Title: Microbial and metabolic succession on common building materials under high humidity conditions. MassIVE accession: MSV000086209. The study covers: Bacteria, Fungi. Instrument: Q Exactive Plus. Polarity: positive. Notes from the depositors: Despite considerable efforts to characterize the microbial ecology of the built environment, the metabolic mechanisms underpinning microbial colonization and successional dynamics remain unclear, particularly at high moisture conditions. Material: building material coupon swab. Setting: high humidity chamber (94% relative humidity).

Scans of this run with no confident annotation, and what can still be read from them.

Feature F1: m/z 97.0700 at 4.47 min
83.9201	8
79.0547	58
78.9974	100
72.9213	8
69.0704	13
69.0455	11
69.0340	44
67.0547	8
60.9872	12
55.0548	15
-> Unassigned.

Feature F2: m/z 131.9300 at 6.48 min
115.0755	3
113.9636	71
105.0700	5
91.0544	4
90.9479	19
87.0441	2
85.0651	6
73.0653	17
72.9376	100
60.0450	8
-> Not annotated.

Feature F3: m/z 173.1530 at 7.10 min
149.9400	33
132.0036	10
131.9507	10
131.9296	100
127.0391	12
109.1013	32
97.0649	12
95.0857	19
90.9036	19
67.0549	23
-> C10H21O2+; most likely C10H20O2 as [M+H]+. No structure assigned. Some main peaks are unassigned, so the spectrum may be mixed.

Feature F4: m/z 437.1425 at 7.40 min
294.2205	7
283.0690	7
213.1132	7
201.1025	33
179.0701	28	C10H11O3+
139.0386	100	C7H7O3+
137.0593	76	C8H9O2+
108.0446	35
-> [M+H]+ of C21H24O10; a weak lead is OCC1OC(Oc2cc(O)c3c(c2)OC(c2ccc(O)cc2)C(O)C3)C(O)C(O)C1O or something close to it. Confidence 0.63.
Chance of each structure for C21H24O10 [M+H]+: 30% epicatechin-3-O-rhamnoside, CC1OC(OC2Cc3c(O)cc(O)cc3OC2c2ccc(O)c(O)c2)C(O)C(O)C1O; 12% OCC1OC(Oc2cc(O)c3c(c2)OC(c2ccc(O)cc2)C(O)C3)C(O)C(O)C1O; 58% something else

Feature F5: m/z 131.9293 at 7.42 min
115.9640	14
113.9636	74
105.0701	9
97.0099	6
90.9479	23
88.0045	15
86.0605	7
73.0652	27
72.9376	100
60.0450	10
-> No annotation.

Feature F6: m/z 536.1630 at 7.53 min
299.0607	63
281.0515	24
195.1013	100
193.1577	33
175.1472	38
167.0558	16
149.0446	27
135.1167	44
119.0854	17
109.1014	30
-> Fragments with one fitting formula: 135.1167 C10H15+, 119.0854 C9H11+, 109.1014 C8H13+.

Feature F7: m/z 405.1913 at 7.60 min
315.9608	3
193.0859	20	C11H13O3+
168.0737	4
167.0699	100	C9H11O3+
163.0750	17	C10H11O2+
161.0596	7	C10H9O2+
145.9757	3
113.9383	4
107.0497	4	C7H7O+
97.0286	5	C5H5O2+
-> C22H29O7+; most likely C22H28O7 as [M+H]+. No structure assigned. Confidence 0.72.
Chance of each structure: 30% COc1cc(CCC(=O)CC(O)CCc2cc(OC)c(O)c(OC)c2)ccc1O as [M+H]+; 9% COc1cc(CCC2CC(O)CC(c3cc(OC)c(O)c(OC)c3)O2)ccc1O as [M+H]+; 4% 5,5'-Dimethoxysecoisolariciresinol, COc1cc(CC(CO)C(CO)Cc2cc(OC)c(O)c(OC)c2)cc(OC)c1O as [M+H-H2O]+; 57% something else

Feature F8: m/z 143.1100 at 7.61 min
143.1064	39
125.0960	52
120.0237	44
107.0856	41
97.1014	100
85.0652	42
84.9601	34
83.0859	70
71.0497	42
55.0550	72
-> No confident match or formula.

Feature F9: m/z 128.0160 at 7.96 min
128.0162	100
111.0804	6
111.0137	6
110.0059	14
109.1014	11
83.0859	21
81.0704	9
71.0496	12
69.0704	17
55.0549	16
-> Composition C5H6NOS+; not identified further.

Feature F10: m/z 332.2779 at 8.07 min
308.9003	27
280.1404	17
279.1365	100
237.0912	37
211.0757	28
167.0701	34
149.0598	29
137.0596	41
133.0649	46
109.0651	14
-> Fragments with one fitting formula: 109.0651 C7H9O+.

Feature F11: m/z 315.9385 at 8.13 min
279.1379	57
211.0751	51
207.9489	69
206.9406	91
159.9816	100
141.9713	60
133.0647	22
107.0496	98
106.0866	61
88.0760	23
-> Fragments with one fitting formula: 107.0496 C7H7O+, 106.0866 C4H12NO2+, 88.0760 C4H10NO+.

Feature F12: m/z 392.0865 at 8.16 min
375.0767	18
374.0754	100	C20H12N3O5+ loss of H2O
346.0820	8	C19H12N3O4+ loss of CH2O2
298.0600	7
256.0436	10
255.0393	66	C13H7N2O4+
230.0436	14	C12H8NO4+
150.0264	7
149.0229	70	C8H5O3+
114.0913	6
-> C20H14N3O6+; most likely C20H13N3O6 as [M+H]+. No structure assigned. Confidence 0.86.

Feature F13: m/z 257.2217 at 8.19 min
240.1947	100	C14H26NO2+ loss of NH3
222.1850	22	C14H24NO+ loss of H2O + NH3
194.1902	25	C13H24N+ loss of CH5NO2
177.1638	7	C13H21+ loss of CH8N2O2
164.0786	6
163.0752	20
153.0171	5
148.8212	5
105.0337	13	C7H5O+
95.0857	6	C7H11+
-> C14H29N2O2+; most likely C14H25NO2 as [M+NH4]+. No structure assigned. Confidence 0.74.

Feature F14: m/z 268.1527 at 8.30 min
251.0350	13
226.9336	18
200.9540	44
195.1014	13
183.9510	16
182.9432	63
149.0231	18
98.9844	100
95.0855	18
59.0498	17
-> Fragments with one fitting formula: 95.0855 C7H11+, 59.0498 C3H7O+.

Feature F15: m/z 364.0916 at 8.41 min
347.0852	17
346.0802	100	C19H12N3O4+ loss of H2O
318.0867	12	C18H12N3O3+ loss of CH2O2
308.7455	4
302.0918	7	C18H12N3O2+ loss of CH2O3
301.0832	7
291.6846	4
269.9058	4
132.0441	6	C8H6NO+
88.0762	4
-> C19H14N3O5+; most likely C19H13N3O5 as [M+H]+. No structure assigned. Confidence 0.75.

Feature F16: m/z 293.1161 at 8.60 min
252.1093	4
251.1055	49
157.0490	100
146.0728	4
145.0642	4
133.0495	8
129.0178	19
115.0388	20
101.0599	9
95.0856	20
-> Composition C19H17O3+; not identified further. A better scan would help confirm this. Some main peaks are unassigned, so the spectrum may be mixed.

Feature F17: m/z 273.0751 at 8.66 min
273.0743	100	C15H13O5+ (precursor)
208.9388	32
200.2549	7
194.9413	16
193.1599	11
192.1375	14
175.1480	14
153.0177	86	C7H5O4+
147.0437	53	C9H7O2+
128.9112	6
-> [M+H]+ of C15H12O5; a weak lead is naringenin, O=C1CC(c2ccc(O)cc2)Oc2cc(O)cc(O)c21 or something close to it. Confidence 0.61.
Chance of each structure for C15H12O5 [M+H]+: 27% naringenin, O=C1CC(c2ccc(O)cc2)Oc2cc(O)cc(O)c21; 10% Naringenin chalcone, O=C(C=Cc1ccc(O)cc1)c1c(O)cc(O)cc1O; 63% something else

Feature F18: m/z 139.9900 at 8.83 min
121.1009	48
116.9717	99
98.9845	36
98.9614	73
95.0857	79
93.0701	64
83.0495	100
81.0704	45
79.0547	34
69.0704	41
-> Unassigned.

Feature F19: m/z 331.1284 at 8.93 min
331.1281	21	C20H20NaO3+ (precursor)
275.0674	21	C16H12NaO3+ loss of C4H8
231.0787	12	C15H12NaO+
175.0151	100
149.0229	24	C8H5O3+
98.9842	32
91.0546	33	C7H7+
83.0495	23	C5H7O+
77.0234	10	C2H5O3+
71.0496	10	C4H7O+
-> Tentative composition C20H20NaO3+. Another ion of the same compound would help confirm this. Confidence 0.79.

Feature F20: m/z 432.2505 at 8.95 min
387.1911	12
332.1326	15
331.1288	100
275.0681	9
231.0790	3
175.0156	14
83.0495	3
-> Candidate ion formulas, none certain: C21H39NO6P+, score 0.19.

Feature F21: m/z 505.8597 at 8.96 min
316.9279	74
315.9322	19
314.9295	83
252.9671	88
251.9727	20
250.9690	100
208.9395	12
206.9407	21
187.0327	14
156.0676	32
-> Reads as inorganic or metal-containing ion. Confidence 0.80.

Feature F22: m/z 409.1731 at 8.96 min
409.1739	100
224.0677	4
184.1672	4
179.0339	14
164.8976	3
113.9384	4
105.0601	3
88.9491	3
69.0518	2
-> Tentative composition C21H26N2NaO5+. Another ion of the same compound would help confirm this.

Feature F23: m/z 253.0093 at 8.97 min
253.0100	28	C10H9N2O2S2+ (precursor)
150.0266	11
149.0236	11
141.9952	76	C5H4NO2S+
126.0005	52	C5H4NOS+
111.0143	9
101.0602	25
98.9845	39
98.0063	25	C4H4NS+
96.0446	100	C5H6NO+
-> Likely Dipyrithione, [O-][n+]1ccccc1SSc1cccc[n+]1[O-] or a close isomer (C10H8N2O2S2, [M+H]+). Class: Pyridines and derivatives. Confidence 0.88.
Chance of each structure for C10H8N2O2S2 [M+H]+: 43% Dipyrithione, [O-][n+]1ccccc1SSc1cccc[n+]1[O-]; 57% something else

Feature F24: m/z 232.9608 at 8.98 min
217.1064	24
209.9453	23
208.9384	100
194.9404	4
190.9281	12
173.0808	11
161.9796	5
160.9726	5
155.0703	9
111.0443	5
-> Reads as inorganic or metal-containing ion. Confidence 0.80.

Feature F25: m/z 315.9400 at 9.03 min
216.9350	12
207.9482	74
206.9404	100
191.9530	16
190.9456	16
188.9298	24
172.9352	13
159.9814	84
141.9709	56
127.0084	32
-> Reads as inorganic or metal-containing ion. Confidence 0.80.

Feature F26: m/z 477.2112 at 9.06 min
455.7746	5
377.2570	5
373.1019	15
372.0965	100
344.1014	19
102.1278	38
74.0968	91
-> Fragments with one fitting formula: 102.1278 C6H16N+, 74.0968 C4H12N+.

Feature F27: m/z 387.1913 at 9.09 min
332.1328	13
331.1290	100	C17H19N2O5+ loss of C4H8
276.0705	2
275.0672	28	C13H11N2O5+
231.0775	18	C12H11N2O3+
227.0466	5
175.0151	64
101.0599	6	C5H9O2+
83.0496	14	C5H7O+
71.0497	6	C4H7O+
-> Tentative composition C21H27N2O5+. Confidence 0.75.

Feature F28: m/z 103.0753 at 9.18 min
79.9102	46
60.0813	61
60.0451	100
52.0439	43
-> Tentative composition C5H11O2+.

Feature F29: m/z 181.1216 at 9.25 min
181.1219	46	C11H17O2+ (precursor)
163.1330	21
139.9879	24
121.1012	15	C9H13+ loss of C2H4O2
116.9719	40
107.0703	37
98.9615	31
89.0601	100
57.0706	27	C4H9+
55.0549	18	C4H7+
-> C11H17O2+; most likely C11H16O2 as [M+H]+. No structure assigned. Confidence 0.81.
Chance of each structure for C11H16O2 [M+H]+: 6% Dihydroactinidiolide, CC1(C)CCCC2(C)OC(=O)C=C12; 5% CC1=C(C)C2(C)CC(=O)OC2(C)C1; 89% something else

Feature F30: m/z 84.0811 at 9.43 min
84.0812	100	C5H10N+ (precursor)
67.0549	11	C5H7+ loss of NH3
61.8962	10
56.0501	13	C3H6N+ loss of C2H4
-> Composition C5H10N+; not identified further. A better scan would help confirm this. Confidence 0.98.
Chance of each structure for C5H9N [M+H]+: 9% Pentanenitrile, CCCCC#N; 5% 2-Methylbutyronitrile, CCC(C)C#N; 86% something else

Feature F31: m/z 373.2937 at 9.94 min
245.2260	36	C18H29+
123.1170	30	C9H15+
109.1014	42	C8H13+
97.1015	59	C7H13+
95.0858	100	C7H11+
83.0861	44	C6H11+
81.0704	96	C6H9+
71.0860	41	C5H11+
69.0706	42	C5H9+
67.0547	32	C5H7+
-> Probably MG 18:1;O, C21H40O5, as [M+H]+. Confidence 0.89.

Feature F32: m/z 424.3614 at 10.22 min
338.8254	8
254.2149	7
163.1756	6
133.0859	35
89.0600	100
86.9168	6
85.1016	8	C6H13+
71.0859	9	C5H11+
57.0705	17	C4H9+
-> [M+NH4]+ of C22H46O6; a weak lead is Laureth-5, CCCCCCCCCCCCOCCOCCOCCOCCOCCO or something close to it. Class: Organooxygen compounds. Confidence 0.66.
Chance of each structure for C22H46O6 [M+NH4]+: 66% Laureth-5, CCCCCCCCCCCCOCCOCCOCCOCCOCCO; 7% CCCCCC(C)CCCCCOCCOCCOCCOCCOCCO; 6% CCCCCCCCC(C)CCOCCOCCOCCOCCOCCO; 3% CCCCCCC(C)CCCCOCCOCCOCCOCCOCCO; 18% something else

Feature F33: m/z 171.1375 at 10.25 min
153.1264	42	C10H17O+ loss of H2O
130.9662	64
125.0959	54	C8H13O+ loss of C2H6O
107.0856	53	C8H11+ loss of C2H8O2
95.0859	29	C7H11+ loss of C3H8O2
93.0702	28	C7H9+ loss of C3H10O2
89.0712	100
83.0860	58	C6H11+ loss of C4H8O2
72.0447	56
69.0705	96	C5H9+
-> C10H19O2+; most likely C10H18O2 as [M+H]+. No structure assigned. Confidence 0.90.
Chance of each structure for C10H18O2 [M+H]+: 11% 3-hexenyl butyrate, CCC=CCCOC(=O)CCC; 10% delta-Decalactone, CCCCCC1CCCC(=O)O1; 6% Citronellic acid, CC(C)=CCCC(C)CC(=O)O; 4% 3Z-Hexenyl isobutyrate, CCC=CCCOC(=O)C(C)C; 69% something else

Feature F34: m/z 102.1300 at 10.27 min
102.1278	100	C6H16N+ (precursor)
74.0969	13	C4H12N+ loss of C2H4
74.0604	5
60.0450	3
58.0657	6	C3H8N+ loss of C3H8
51.9142	1
-> C6H16N+; most likely C6H15N as [M+H]+. No structure assigned. Class: Organonitrogen compounds. Confidence 0.87.
Chance of each structure for C6H15N [M+H]+: 13% Triethylamine, CCN(CC)CC; 9% hexylamine, CCCCCCN; 6% methanidyl(pentan-2-yl)azanium, [CH2-][NH2+]C(C)CCC; 72% something else
